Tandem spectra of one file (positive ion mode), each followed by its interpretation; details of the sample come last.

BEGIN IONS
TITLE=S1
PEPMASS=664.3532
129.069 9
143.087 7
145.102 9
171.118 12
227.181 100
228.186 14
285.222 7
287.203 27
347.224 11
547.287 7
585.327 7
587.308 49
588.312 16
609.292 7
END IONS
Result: Best ion formula, uncertain: C31H54NO14+. Another ion of the same compound would help confirm this. Retention 344 s.

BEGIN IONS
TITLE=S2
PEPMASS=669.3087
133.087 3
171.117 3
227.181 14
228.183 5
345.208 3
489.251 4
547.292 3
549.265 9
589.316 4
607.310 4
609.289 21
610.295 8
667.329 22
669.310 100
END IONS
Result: Precursor loses C2H4O2 to 609.289. Main product ions: 607.310 C30H48NaO11+, 489.251 C20H41O13+, 171.117 C13H15+. Best ion formula, uncertain: C31H50NaO14+. (p = 0.71). Retention 345 s.

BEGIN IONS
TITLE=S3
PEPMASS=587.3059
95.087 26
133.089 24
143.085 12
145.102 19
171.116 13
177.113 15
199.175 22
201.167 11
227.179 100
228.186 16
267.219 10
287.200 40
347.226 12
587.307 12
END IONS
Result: Best ion formula, uncertain: C29H47O12+. This scan alone may not settle the call. (p = 0.79). Retention 346 s.

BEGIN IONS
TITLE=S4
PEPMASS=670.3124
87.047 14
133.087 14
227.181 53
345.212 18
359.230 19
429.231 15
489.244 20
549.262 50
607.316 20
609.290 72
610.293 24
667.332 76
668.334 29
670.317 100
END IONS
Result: Best ion formula, uncertain: C31H50NaO14+. What was isolated is the M+1 isotope of that ion. Retention 346 s.

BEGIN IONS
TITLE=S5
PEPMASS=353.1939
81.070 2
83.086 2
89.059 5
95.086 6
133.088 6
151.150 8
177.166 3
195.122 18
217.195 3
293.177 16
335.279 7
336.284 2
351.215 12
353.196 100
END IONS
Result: Low-mass fragments fit 95.086 C7H11+, 89.059 C4H9O2+, 83.086 C6H11+, 81.070 C6H9+. Retention 346 s.

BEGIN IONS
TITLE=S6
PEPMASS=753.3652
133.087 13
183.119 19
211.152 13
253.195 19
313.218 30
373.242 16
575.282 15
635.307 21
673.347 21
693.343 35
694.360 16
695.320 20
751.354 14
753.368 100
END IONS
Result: Precursor loses C2H4O2 to 693.343. Best ion formula, uncertain: C36H58NaO15+. This scan alone may not settle the call. Retention 347 s.

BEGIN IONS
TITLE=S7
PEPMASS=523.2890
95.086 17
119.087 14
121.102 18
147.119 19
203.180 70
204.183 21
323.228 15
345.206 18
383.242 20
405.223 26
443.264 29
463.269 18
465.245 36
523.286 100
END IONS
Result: Precursor loses C2H4O2 to 463.269. Ion C26H44NaO9+, likely [M+Na]+ of C26H44O9; structure open. (p = 0.83). Retention 347 s.

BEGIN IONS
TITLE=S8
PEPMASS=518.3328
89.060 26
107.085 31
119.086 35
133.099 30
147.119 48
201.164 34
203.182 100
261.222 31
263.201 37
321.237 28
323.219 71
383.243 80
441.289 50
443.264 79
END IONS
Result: Best ion formula, uncertain: C26H48NO9+. Another ion of the same compound would help confirm this. (p = 0.78). Retention 347 s.

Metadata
Organism: Homo sapiens
Acquired on: maXis
Study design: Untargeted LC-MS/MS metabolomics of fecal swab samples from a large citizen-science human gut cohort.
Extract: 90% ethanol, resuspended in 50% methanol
Clinical group: unhealthy (not otherwise specified)
Material: feces
Study: AmericanGut3K dataset
Keywords: Fecal
Repository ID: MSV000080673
